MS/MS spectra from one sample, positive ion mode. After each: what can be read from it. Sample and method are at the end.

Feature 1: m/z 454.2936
#1 314.2768(100)
#2 294.2149(41)
#3 81.0702(30) C6H9+
#4 105.0705(25) C8H9+
#5 293.2107(25) C18H29O3+
#6 95.0860(23) C7H11+
#7 95.0496(22) C6H7O+
#8 109.1017(22) C8H13+
#9 107.0860(18) C8H11+
#10 313.2727(17)
#11 83.0861(15) C6H11+
#12 71.0863(14) C5H11+
#13 437.3028(13)
#14 123.0421(13)
#15 86.0969(13) C5H12N+
#16 119.0853(13) C9H11+
#17 116.0709(12) C5H10NO2+
#18 93.0704(12) C7H9+
#19 121.1011(12) C9H13+
#20 85.1016(11) C6H13+
#21 159.1169(10) C12H15+
#22 149.0966(10) C10H13O+
#23 133.1013(10) C10H13+
#24 163.1120(10) C11H15O+
#25 123.1170(10) C9H15+
#26 223.1332(8) C13H19O3+
#27 179.0688(8)
#28 276.2040(8)
#29 97.1015(7) C7H13+
#30 157.1021(7) C12H13+
#31 283.2817(7)
#32 161.1320(7) C12H17+
#33 96.0533(7)
#34 359.2256(6)
#35 209.0803(6) C11H13O4+
#36 135.0811(6) C9H11O+
What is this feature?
Tentative composition C21H45NO7P+. Class: Glycerophospholipids. Estimated probability 0.58. RT = 746 s

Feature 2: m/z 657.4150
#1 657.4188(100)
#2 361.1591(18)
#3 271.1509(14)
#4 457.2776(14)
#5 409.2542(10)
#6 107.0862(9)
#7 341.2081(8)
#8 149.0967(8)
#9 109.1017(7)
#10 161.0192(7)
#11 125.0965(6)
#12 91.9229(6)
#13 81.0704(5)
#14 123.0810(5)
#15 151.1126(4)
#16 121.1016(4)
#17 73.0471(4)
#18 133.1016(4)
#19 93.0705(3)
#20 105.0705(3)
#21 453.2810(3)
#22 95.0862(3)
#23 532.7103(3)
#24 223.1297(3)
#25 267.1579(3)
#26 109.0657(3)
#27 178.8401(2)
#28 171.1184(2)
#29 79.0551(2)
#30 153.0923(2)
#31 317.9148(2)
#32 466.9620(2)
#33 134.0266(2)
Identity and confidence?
Small ions: 149.0967 C10H13O+, 133.1016 C10H13+, 125.0965 C8H13O+, 123.0810 C8H11O+, 121.1016 C9H13+, 109.1017 C8H13+, 107.0862 C8H11+, 105.0705 C8H9+, 95.0862 C7H11+, 93.0705 C7H9+, 81.0704 C6H9+. RT = 734 s

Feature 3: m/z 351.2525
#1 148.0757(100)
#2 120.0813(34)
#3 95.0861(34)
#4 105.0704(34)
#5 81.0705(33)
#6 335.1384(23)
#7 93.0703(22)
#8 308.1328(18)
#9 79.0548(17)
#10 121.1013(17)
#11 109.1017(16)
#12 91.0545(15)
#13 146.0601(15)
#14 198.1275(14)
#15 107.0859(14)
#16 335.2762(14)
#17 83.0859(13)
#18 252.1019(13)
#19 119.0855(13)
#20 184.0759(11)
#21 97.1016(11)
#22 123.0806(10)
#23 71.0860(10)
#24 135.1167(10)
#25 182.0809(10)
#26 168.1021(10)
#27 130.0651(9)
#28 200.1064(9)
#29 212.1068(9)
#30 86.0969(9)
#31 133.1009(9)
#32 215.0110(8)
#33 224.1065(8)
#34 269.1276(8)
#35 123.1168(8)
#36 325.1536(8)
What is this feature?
Small ions: 135.1167 C10H15+, 133.1009 C10H13+, 130.0651 C9H8N+, 123.1168 C9H15+, 123.0806 C8H11O+, 121.1013 C9H13+, 120.0813 C8H10N+, 119.0855 C9H11+, 109.1017 C8H13+, 107.0859 C8H11+, 105.0704 C8H9+, 97.1016 C7H13+, 95.0861 C7H11+, 93.0703 C7H9+, 91.0545 C7H7+, 86.0969 C5H12N+, 83.0859 C6H11+, 81.0705 C6H9+, 79.0548 C6H7+, 71.0860 C5H11+. Possible markers: 120.0813 (phenylalanine immonium), 91.0545 (benzyl or tropylium). RT = 726 s

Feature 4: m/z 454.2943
#1 294.2143(100)
#2 293.2110(59) C18H29O3+
#3 95.0497(53) C6H7O+
#4 314.2773(27)
#5 223.1321(19)
#6 163.1114(15) C11H15O+
#7 105.0704(14) C8H9+
#8 107.0861(13) C8H11+
#9 276.2046(13)
#10 224.1362(12)
#11 95.0862(12) C7H11+
#12 81.0705(12) C6H9+
#13 96.0529(11)
#14 83.0861(11) C6H11+
#15 109.1017(10) C8H13+
#16 149.0960(9) C10H13O+
#17 121.1012(9) C9H13+
#18 97.1016(9) C7H13+
#19 93.0704(9) C7H9+
#20 245.1722(8)
#21 164.1145(8)
#22 275.2004(8) C18H27O2+
#23 119.0858(8) C9H11+
#24 244.1697(7) C16H22NO+
#25 71.0862(7) C5H11+
#26 79.0547(7) C6H7+
#27 145.1015(7) C11H13+
#28 133.1013(6) C10H13+
#29 123.0806(5) C8H11O+
#30 86.0971(5) C5H12N+
#31 131.0855(5) C10H11+
#32 150.0990(5)
#33 125.0959(5) C8H13O+
#34 109.0652(5) C7H9O+
#35 294.1809(5)
#36 111.0806(5) C7H11O+
Annotation?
Tentative composition C21H45NO7P+. This scan alone may not settle the call. Estimated probability 0.57. RT = 744 s

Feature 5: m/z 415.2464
#1 119.0857(100) C9H11+
#2 415.2439(21) C25H35O5+ precursor
#3 109.1016(13) C8H13+
#4 81.0705(12) C6H9+
#5 95.0859(11) C7H11+
#6 105.0703(11) C8H9+
#7 107.0859(10) C8H11+
#8 93.0704(8) C7H9+
#9 133.1011(8) C10H13+
#10 91.0549(8) C7H7+
#11 95.0495(7) C6H7O+
#12 184.0757(7)
#13 121.1016(7) C9H13+
#14 161.0956(6) C11H13O+
#15 145.1010(6) C11H13+
#16 109.0649(6) C7H9O+
#17 182.0811(6)
#18 147.1168(5) C11H15+
#19 83.0861(5) C6H11+
#20 121.0649(4) C8H9O+
#21 131.0856(4) C10H11+
#22 159.1167(4) C12H15+
#23 123.1172(4) C9H15+
Identity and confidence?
Tentative composition C25H35O5+. This scan alone may not settle the call. Estimated probability 0.64. RT = 748 s

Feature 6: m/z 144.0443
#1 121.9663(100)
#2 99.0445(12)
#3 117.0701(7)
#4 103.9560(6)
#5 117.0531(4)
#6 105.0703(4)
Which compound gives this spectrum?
Unassigned. RT = 729 s

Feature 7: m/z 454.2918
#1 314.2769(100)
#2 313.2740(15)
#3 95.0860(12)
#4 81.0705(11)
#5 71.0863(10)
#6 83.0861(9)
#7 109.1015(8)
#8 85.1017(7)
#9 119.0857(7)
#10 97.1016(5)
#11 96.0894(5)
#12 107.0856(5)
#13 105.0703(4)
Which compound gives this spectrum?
Tentative composition C21H45NO7P+. RT = 735 s

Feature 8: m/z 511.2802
#1 388.1324(100)
#2 422.2319(45) C26H32NO4+
#3 387.1280(45)
#4 154.0500(41) C7H8NO3+
#5 386.2110(41) C26H28NO2+
#6 404.2215(40) C26H30NO3+
#7 495.2804(36)
#8 173.0244(35)
#9 109.1015(31) C8H13+
#10 367.1664(31) C21H23N2O4+
#11 100.0398(30) C4H6NO2+
#12 105.0700(29) C8H9+
#13 204.0626(28)
#14 253.1942(25)
#15 440.2381(24)
#16 263.1778(23)
#17 81.0702(21) C6H9+
#18 281.1884(21)
#19 143.0851(20) C11H11+
#20 144.0289(19) C5H6NO4+
#21 386.1198(19)
#22 279.1542(19)
#23 477.2652(19)
#24 182.0807(16) C9H12NO3+
#25 438.2615(16)
#26 183.1169(14) C14H15+
#27 190.0471(14)
#28 131.0134(14)
#29 121.1010(14) C9H13+
#30 107.0857(13) C8H11+
#31 70.0657(13) C4H8N+
#32 268.0963(12) C16H14NO3+
#33 305.1868(12) C17H25N2O3+
#34 131.0856(12) C10H11+
#35 145.1006(12) C11H13+
#36 123.1166(12) C9H15+
What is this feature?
Ion C29H39N2O6+, likely [M+H]+ of C29H38N2O6; structure open. Estimated probability 0.74. RT = 724 s

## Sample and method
Mass spectrometer: Q Exactive
Medium: modified YMS agar
Run type: medium control
Extract: ethyl acetate
Dataset: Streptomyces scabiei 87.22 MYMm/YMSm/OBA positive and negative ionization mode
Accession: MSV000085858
